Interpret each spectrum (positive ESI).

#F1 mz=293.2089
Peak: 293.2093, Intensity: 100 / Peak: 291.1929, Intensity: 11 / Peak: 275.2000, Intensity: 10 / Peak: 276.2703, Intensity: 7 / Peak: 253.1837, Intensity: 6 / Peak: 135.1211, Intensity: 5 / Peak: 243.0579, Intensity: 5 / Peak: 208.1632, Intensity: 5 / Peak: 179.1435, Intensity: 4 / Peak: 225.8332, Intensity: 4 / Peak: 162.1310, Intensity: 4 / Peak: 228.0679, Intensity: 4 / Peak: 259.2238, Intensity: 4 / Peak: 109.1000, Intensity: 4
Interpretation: Ion formula C18H29O3+; adduct and structure open. This scan alone may not settle the call. Observed at 353 s.

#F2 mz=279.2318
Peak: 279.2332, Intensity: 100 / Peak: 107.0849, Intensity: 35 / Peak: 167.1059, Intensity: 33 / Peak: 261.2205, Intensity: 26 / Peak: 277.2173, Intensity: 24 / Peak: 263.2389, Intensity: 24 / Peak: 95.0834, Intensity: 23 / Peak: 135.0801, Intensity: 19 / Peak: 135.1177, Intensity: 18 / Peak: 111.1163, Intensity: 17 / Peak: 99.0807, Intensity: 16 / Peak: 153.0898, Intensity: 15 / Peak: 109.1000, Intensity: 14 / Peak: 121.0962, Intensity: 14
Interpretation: Ion formula C18H31O2+; adduct and structure open. Observed at 375 s.

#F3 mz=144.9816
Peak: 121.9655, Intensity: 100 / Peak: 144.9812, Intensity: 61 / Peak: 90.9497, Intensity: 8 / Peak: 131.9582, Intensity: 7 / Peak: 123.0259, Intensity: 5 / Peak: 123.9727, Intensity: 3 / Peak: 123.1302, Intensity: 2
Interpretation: Reads as inorganic or metal-containing ion. Estimated probability 0.80. Observed at 407 s.

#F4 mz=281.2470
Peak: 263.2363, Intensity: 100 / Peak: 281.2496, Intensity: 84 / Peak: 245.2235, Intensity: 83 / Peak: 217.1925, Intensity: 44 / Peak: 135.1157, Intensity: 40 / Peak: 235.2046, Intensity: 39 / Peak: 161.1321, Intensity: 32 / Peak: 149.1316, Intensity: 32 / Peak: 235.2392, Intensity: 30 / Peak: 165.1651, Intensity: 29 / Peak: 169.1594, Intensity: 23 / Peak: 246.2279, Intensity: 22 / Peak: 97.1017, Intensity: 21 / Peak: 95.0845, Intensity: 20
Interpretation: Ion formula C18H33O2+; adduct and structure open. Observed at 410 s.

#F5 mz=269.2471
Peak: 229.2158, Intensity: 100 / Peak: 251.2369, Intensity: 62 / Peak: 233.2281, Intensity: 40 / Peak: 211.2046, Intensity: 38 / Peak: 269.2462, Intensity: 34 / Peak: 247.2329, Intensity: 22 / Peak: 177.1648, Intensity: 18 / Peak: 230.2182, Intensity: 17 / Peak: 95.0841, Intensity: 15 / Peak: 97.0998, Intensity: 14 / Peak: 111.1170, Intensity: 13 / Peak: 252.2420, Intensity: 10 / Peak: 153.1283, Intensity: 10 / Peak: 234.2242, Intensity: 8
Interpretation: Ion formula C17H33O2+; adduct and structure open. This scan alone may not settle the call. Estimated probability 0.95. Observed at 420 s.
Chance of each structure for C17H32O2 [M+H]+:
- 5-tridecyloxolan-2-one, CCCCCCCCCCCCCC1CCC(=O)O1, p=0.11
- other, p=0.89
Peaks:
- 95.0841 C7H11+
- 97.0998 C7H13+
- 111.1170 C8H15+
- 153.1283 C10H17O+
- 211.2046 C14H27O+
- 229.2158 C14H29O2+
- 251.2369 C17H31O+
- 269.2462 C17H33O2+ (precursor)

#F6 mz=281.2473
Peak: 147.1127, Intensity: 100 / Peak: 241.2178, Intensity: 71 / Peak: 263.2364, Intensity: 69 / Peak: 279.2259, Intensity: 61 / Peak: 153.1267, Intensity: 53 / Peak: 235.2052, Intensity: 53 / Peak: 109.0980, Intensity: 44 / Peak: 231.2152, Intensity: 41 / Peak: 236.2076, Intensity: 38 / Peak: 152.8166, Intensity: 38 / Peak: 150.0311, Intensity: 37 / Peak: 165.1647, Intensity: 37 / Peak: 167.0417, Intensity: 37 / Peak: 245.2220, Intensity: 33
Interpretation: Best ion formula, uncertain: C18H33O2+. Much of the strong signal is not assigned to this ion. Observed at 421 s.

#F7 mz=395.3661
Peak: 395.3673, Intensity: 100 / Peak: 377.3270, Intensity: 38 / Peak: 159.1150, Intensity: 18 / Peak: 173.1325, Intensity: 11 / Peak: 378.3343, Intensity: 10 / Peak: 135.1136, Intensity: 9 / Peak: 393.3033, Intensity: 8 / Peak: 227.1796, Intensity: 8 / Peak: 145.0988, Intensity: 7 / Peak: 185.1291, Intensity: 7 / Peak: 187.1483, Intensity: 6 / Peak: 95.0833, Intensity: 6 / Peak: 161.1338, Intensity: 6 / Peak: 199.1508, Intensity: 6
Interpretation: Best ion formula, uncertain: C29H47+. This scan alone may not settle the call. Observed at 425 s.

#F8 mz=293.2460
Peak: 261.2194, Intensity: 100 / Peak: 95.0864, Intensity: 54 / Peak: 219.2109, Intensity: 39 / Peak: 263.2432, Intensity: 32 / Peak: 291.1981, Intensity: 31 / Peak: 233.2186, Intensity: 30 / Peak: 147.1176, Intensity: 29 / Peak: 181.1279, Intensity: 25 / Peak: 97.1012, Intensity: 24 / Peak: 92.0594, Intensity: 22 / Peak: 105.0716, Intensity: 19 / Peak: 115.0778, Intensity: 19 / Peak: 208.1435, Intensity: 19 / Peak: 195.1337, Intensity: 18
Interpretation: Best ion formula, uncertain: C19H33O2+. Much of the strong signal is not assigned to this ion. Observed at 429 s.

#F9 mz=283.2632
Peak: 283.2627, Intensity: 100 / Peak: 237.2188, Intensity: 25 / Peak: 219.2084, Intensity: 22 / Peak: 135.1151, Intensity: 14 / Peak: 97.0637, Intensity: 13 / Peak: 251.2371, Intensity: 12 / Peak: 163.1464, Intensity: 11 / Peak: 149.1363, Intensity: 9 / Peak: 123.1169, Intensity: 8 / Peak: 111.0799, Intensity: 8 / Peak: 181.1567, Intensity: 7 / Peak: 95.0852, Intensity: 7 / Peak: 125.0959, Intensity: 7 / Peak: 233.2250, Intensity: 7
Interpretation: Ion formula C18H35O2+; adduct and structure open. This scan alone may not settle the call. Observed at 504 s.

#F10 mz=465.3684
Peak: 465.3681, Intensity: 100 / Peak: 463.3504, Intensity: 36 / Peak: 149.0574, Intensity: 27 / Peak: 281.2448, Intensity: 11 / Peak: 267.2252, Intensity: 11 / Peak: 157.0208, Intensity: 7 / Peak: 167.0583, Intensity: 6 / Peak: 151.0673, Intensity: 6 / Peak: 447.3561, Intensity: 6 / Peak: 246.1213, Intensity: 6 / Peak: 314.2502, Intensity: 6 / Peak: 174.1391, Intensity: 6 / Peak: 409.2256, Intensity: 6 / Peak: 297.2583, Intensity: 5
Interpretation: Ion formula C30H50NaO2+; adduct and structure open. This ion alone may not settle the call. Observed at 504 s.

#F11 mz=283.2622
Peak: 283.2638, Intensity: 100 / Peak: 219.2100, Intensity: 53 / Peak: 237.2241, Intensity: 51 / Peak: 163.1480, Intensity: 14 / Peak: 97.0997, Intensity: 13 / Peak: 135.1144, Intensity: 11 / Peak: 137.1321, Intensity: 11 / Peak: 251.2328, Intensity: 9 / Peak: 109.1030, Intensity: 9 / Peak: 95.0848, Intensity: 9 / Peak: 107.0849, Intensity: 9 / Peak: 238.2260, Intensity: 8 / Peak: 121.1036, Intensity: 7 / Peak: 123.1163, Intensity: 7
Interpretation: Ion C18H35O2+, likely [M+H]+ of C18H34O2; structure open. Observed at 505 s.

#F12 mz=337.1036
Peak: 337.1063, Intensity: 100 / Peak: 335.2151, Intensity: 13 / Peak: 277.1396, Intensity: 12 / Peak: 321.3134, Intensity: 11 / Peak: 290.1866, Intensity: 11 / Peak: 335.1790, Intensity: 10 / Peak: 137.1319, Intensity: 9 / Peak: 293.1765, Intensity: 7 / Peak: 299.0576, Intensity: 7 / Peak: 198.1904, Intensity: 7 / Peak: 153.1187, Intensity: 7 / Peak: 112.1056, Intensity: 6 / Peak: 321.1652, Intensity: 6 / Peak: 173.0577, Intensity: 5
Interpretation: Best ion formula, uncertain: C18H18NaO5+. This scan alone may not settle the call. Observed at 515 s.

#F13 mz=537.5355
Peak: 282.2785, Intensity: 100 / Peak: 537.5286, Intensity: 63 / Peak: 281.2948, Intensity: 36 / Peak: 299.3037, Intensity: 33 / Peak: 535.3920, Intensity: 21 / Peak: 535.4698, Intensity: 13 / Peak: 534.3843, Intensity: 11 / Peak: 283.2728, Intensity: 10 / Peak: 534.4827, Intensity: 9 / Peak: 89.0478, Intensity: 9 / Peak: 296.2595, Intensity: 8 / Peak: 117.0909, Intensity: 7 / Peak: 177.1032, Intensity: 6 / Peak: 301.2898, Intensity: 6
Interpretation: Tentative formulas, best first: C34H69N2O2+ (score 0.31, explains 58%). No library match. Observed at 517 s.

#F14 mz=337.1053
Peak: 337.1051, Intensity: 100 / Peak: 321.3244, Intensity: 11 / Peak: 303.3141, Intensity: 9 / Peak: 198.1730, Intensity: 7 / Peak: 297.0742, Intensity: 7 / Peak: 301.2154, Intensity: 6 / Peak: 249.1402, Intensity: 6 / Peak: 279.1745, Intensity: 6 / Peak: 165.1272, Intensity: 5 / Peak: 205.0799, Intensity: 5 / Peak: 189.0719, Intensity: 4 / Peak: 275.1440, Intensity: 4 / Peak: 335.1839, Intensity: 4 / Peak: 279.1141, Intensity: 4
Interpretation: Best ion formula, uncertain: C18H18NaO5+. This scan alone may not settle the call. Observed at 518 s.

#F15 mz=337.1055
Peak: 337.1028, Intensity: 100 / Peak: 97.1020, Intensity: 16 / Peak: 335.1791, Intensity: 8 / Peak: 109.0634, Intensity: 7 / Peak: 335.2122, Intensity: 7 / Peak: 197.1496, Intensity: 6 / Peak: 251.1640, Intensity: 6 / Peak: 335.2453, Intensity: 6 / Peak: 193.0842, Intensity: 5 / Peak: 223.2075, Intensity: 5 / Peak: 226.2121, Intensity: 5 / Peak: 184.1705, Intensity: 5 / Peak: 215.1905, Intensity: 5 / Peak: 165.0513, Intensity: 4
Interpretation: Best ion formula, uncertain: C18H18NaO5+. This scan alone may not settle the call. Observed at 521 s.

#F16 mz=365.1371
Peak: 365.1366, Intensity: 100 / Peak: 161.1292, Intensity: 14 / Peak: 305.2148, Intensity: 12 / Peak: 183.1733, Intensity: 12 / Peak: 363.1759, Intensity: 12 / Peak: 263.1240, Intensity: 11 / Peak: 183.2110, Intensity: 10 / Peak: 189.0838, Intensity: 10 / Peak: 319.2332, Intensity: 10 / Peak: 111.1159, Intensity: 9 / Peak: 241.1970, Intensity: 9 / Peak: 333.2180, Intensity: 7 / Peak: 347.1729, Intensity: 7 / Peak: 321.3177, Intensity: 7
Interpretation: Best ion formula, uncertain: C20H22NaO5+. This ion alone may not settle the call. Observed at 521 s.

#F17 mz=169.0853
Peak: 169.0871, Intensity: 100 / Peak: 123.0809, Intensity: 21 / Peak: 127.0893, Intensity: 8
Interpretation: Ion C9H13O3+, likely [M+H]+ of C9H12O3; structure open. This scan alone may not settle the call. Estimated probability 0.85. Observed at 561 s.
Chance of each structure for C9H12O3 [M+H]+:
- 8-oxaspiro[4.5]decane-7,9-dione, O=C1CC2(CCCC2)CC(=O)O1, p=0.12
- 3-[(E)-but-1-enyl]-4-methyloxolane-2,5-dione, CCC=CC1C(=O)OC(=O)C1C, p=0.04
- 6,8-dioxonon-4-enal, CC(=O)CC(=O)C=CCCC=O, p=0.03
- other, p=0.81
Peaks:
- 123.0809 C8H11O+
- 169.0871 C9H13O3+ (precursor)

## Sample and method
Sample origin: Homo sapiens
MS platform: maXis
Preparation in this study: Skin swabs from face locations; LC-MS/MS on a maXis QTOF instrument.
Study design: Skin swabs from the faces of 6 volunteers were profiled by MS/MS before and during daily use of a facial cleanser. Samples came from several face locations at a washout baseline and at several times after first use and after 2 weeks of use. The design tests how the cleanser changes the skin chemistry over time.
Sample metadata: material: facial skin swab; time: end of washout, week 4; treatment: no cleanser (washout, water only)
Project: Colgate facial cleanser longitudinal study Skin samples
Tags: Facial cleanser, skin, temporal
Accession: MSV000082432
